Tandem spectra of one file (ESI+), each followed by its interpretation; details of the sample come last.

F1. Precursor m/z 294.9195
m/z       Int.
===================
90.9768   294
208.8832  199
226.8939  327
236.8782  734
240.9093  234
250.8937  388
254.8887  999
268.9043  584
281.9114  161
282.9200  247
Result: Likely inorganic or metal-containing ion. Confidence 0.80. tR 22.7 min.

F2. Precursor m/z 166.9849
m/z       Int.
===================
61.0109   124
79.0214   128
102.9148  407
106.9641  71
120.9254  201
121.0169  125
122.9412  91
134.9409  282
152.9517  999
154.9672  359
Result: Likely inorganic or metal-containing ion. Confidence 0.80. tR 22.9 min.

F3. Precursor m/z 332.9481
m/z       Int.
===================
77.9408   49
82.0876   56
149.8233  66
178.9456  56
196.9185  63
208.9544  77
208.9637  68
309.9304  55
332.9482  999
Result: Likely inorganic or metal-containing ion. Confidence 0.65. tR 23.0 min.

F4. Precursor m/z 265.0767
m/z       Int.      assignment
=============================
54.9287   64
127.8441  56
167.8955  59
220.0556  535       C7H10F3NNaO2+
265.0774  999       C8H13F3N2NaO3+ (precursor)
Result: Tentative composition C8H13F3N2NaO3+. Class: Carboxylic acids and derivatives. Another ion of the same compound would help confirm this. Confidence 0.69. tR 23.0 min.

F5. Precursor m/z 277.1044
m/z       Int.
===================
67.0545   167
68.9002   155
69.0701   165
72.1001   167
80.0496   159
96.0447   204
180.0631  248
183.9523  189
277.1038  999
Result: Tentative composition C13H18NaO5+. A better scan would help confirm this. tR 23.1 min.

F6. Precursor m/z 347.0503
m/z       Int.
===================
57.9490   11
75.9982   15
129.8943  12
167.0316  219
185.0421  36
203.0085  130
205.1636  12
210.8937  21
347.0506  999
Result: Tentative formulas, best first: C11H17NaO9P+ (score 0.47, explains 63%). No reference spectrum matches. tR 23.3 min.

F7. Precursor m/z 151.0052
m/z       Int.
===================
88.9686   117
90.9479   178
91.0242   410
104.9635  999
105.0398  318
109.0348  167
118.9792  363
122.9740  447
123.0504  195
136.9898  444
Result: Probably not a sample metabolite as such: iron adduct ion, FeC3H11O3+. Confidence 0.97. tR 23.4 min.

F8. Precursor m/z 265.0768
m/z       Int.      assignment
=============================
69.0699   112       C5H9+
71.0709   60
76.0385   61        C2H6NO2+
83.0858   74        C6H11+
95.0856   133       C7H11+
104.1333  55
135.1172  71
198.2542  59
220.0559  535       C7H10F3NNaO2+
265.0776  999       C8H13F3N2NaO3+ (precursor)
Result: Tentative composition C8H13F3N2NaO3+. Class: Carboxylic acids and derivatives. Another ion of the same compound would help confirm this. Confidence 0.69. tR 23.5 min.

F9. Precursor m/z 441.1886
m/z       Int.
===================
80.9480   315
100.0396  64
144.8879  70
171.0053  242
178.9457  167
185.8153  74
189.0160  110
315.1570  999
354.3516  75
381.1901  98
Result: Low-mass fragments fit 100.0396 C4H6NO2+. No confident formula. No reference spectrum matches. tR 23.5 min.

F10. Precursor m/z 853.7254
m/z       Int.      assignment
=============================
71.0857   271       C5H11+
81.0700   350       C6H9+
83.0857   325       C6H11+
95.0856   492       C7H11+
109.1013  293       C8H13+
549.4887  302
571.4709  277
575.5047  379       C37H67O4+
597.4872  395       C37H66NaO4+
853.7273  999       C53H98NaO6+ (precursor)
Result: Likely formula C53H98O6 ([M+Na]+, ion C53H98NaO6+). Class: Glycerolipids. Confidence 0.86. tR 23.6 min.

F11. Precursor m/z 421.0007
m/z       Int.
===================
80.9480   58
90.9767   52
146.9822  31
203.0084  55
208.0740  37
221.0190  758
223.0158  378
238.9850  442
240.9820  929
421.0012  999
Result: [M+Na]+ of C12H19Cl3O8; a weak lead is Sucralose, OCC1OC(OC2(CCl)OC(CCl)C(O)C2O)C(O)C(O)C1Cl or something close to it. What was isolated is the M+2 isotope of that ion. Confidence 0.63. tR 23.7 min.

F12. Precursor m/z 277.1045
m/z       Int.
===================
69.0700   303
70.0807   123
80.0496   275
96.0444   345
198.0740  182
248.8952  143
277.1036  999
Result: Tentative composition C13H18NaO5+. A better scan would help confirm this. tR 23.8 min.

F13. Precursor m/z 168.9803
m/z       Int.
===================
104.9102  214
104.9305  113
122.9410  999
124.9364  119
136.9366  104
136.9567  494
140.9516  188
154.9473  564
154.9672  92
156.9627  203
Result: Likely inorganic or metal-containing ion. Confidence 0.80. tR 23.8 min.

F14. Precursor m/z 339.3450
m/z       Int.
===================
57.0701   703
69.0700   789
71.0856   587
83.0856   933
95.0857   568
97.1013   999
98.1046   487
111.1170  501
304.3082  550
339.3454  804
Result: A weak lead: FA 22:1 amide, C22H43NO, [M+H]+. What was isolated is the M+1 isotope of that ion. Confidence 0.91. tR 23.8 min.

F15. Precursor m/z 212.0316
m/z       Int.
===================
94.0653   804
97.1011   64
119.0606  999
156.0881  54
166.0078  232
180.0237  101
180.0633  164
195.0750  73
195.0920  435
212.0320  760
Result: No confident formula. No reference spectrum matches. tR 23.9 min.

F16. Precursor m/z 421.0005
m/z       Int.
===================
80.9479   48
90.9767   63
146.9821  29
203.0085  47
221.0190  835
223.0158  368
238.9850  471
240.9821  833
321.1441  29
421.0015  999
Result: [M+Na]+ of C12H19Cl3O8; a weak lead is Sucralose, OCC1OC(OC2(CCl)OC(CCl)C(O)C2O)C(O)C(O)C1Cl or something close to it. What was isolated is the M+2 isotope of that ion. Confidence 0.52. tR 24.0 min.

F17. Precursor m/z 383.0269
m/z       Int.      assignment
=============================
57.0701   72        C4H9+
71.0492   86        C4H7O+
71.0857   67        C5H11+
95.0857   60        C7H11+
178.9459  354
185.0423  722       C6H10NaO5+
203.0084  598       C6H9ClNaO4+
238.9849  58        C6H10Cl2NaO4+
327.1416  78
383.0276  999       C12H18Cl2NaO8+ (precursor)
Result: Tentative composition C12H18Cl2NaO8+. Confidence 0.58. tR 24.1 min.

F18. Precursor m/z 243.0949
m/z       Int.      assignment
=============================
106.9509  14
180.0633  999       C7H9F3NO+
197.0899  268       C7H12F3N2O+
243.0956  112       C8H14F3N2O3+ (precursor)
Result: Likely formula C8H13F3N2O3 ([M+H]+, ion C8H14F3N2O3+). Class: Carboxylic acids and derivatives. Confidence 0.71. tR 24.1 min.
Chance of each structure for C8H13F3N2O3 [M+H]+: N(6)-trifluoroacetyl-lysine, NC(CCCCNC(=O)C(F)(F)F)C(=O)O (31%) | other (69%)

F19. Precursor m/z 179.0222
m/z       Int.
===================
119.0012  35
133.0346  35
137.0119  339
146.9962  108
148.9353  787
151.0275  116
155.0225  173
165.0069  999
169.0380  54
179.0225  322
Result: Probably not a sample metabolite as such: calcium adduct ion, CaC4H11O5+. A better scan would help confirm this. Confidence 0.89. tR 24.2 min.

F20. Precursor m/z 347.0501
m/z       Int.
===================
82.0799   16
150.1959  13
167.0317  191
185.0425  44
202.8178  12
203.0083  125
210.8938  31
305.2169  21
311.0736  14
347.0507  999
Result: Tentative formulas, best first: C11H17NaO9P+ (score 0.13, explains 55%). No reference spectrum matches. tR 24.3 min.

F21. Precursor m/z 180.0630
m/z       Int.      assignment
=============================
55.0545   17        C4H7+
67.0544   127       C5H7+
110.0603  25        C6H8NO+
126.0163  56        C3H3F3NO+
138.0125  37
152.0316  21        C5H5F3NO+
156.0232  24
165.0071  14
166.0077  118
180.0634  999       C7H9F3NO+ (precursor)
Result: Tentative composition C7H9F3NO+. Possibly formed in the source. Confidence 0.62. tR 24.3 min.

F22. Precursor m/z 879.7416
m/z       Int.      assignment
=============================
81.0700   413       C6H9+
83.0856   277       C6H11+
95.0857   474       C7H11+
109.1014  318       C8H13+
575.5043  439
577.5197  439
597.4868  366
599.5025  308
623.5016  282       C39H68NaO4+
879.7423  999       C55H100NaO6+ (precursor)
Result: Likely formula C55H100O6 ([M+Na]+, ion C55H100NaO6+). Class: Glycerolipids. Confidence 0.78. tR 24.3 min.

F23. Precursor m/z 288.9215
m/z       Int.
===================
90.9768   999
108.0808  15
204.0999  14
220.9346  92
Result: Likely inorganic or metal-containing ion. Confidence 0.65. tR 24.5 min.

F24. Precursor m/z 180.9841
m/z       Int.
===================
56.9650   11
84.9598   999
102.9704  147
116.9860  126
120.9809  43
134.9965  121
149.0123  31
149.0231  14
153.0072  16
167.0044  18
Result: Likely inorganic or metal-containing ion. Confidence 0.80. tR 24.6 min.

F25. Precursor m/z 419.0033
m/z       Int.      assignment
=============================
71.0855   53        C5H11+
90.9768   636
149.0235  47        C8H5O3+
203.0083  53        C6H9ClNaO4+
220.9345  213
221.0189  843       C6H11ClNaO5+
238.9850  999       C6H10Cl2NaO4+
282.9051  224
300.9156  124
419.0040  840       C12H19Cl3NaO8+ (precursor)
Result: Likely Sucralose, OCC1OC(OC2(CCl)OC(CCl)C(O)C2O)C(O)C(O)C1Cl or a close isomer (C12H19Cl3O8, [M+Na]+). Class: Organooxygen compounds. Confidence 0.85. tR 24.7 min.
Chance of each structure for C12H19Cl3O8 [M+Na]+: OCC1OC(CCl)(OC2OC(CCl)C(Cl)C(O)C2O)C(O)C1O (7%) | Sucralose, OCC1OC(OC2(CCl)OC(CCl)C(O)C2O)C(O)C(O)C1Cl (6%) | OCC1(OC2OC(CCl)C(Cl)C(O)C2O)OC(CCl)C(O)C1O (5%) | other (82%)

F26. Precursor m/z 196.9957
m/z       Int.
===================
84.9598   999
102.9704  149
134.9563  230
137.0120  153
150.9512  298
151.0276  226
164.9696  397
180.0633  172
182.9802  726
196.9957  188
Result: Likely inorganic or metal-containing ion. Confidence 0.80. tR 24.7 min.

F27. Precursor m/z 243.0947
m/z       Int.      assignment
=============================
84.9598   35
132.9025  20
162.9741  13
164.9697  15
180.0633  999       C7H9F3NO+
180.9844  26
182.9803  25
196.9957  15
197.0899  265       C7H12F3N2O+
243.0955  107       C8H14F3N2O3+ (precursor)
Result: Likely formula C8H13F3N2O3 ([M+H]+, ion C8H14F3N2O3+). Class: Carboxylic acids and derivatives. Confidence 0.70. tR 24.9 min.
Chance of each structure for C8H13F3N2O3 [M+H]+: N(6)-trifluoroacetyl-lysine, NC(CCCCNC(=O)C(F)(F)F)C(=O)O (31%) | other (69%)

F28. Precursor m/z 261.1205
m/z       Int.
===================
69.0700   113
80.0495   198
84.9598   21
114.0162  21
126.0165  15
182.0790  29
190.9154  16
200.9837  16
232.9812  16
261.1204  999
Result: Low-mass fragments fit 80.0495 C5H6N+, 69.0700 C5H9+. No confident formula. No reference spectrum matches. tR 25.0 min.

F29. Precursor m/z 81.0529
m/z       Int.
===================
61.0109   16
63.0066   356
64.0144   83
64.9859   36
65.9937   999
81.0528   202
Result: Tentative composition C5H6N+. What was isolated is the M+1 isotope of that ion. tR 25.4 min.

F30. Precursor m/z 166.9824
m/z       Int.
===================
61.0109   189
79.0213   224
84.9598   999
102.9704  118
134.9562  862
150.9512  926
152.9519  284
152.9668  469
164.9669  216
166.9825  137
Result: Likely inorganic or metal-containing ion. Confidence 0.80. tR 25.4 min.

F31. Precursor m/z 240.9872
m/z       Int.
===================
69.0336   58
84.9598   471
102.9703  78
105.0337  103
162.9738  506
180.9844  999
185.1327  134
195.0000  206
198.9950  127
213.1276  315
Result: Likely inorganic or metal-containing ion. Confidence 0.80. tR 25.5 min.

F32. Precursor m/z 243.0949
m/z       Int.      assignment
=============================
105.0339  17
180.0633  999       C7H9F3NO+
197.0899  313       C7H12F3N2O+
214.9320  15
229.0545  10
243.0952  109       C8H14F3N2O3+ (precursor)
Result: [M+H]+ of C8H13F3N2O3; best candidate, uncertain: N(6)-trifluoroacetyl-lysine, NC(CCCCNC(=O)C(F)(F)F)C(=O)O. Class: Carboxylic acids and derivatives. Confidence 0.64. tR 26.3 min.
Chance of each structure for C8H13F3N2O3 [M+H]+: N(6)-trifluoroacetyl-lysine, NC(CCCCNC(=O)C(F)(F)F)C(=O)O (64%) | other (36%)

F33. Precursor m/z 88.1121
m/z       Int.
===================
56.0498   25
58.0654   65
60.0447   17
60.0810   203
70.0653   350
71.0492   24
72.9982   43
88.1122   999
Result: Likely formula C5H13N ([M+H]+, ion C5H14N+). tR 26.3 min.

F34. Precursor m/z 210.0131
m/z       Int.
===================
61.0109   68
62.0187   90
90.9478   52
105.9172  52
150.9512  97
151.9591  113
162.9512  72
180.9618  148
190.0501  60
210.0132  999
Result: Likely inorganic or metal-containing ion. Confidence 0.80. tR 26.4 min.

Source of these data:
Mass spectrometer: Q Exactive HF
Study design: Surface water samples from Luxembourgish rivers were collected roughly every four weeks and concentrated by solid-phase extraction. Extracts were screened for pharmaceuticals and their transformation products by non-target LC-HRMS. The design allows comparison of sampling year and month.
Method: LC-HRMS Q Exactive HF, positive mode
Extract: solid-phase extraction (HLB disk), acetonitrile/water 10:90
Material: river surface water
Setting: river, Luxembourg monitoring
Study: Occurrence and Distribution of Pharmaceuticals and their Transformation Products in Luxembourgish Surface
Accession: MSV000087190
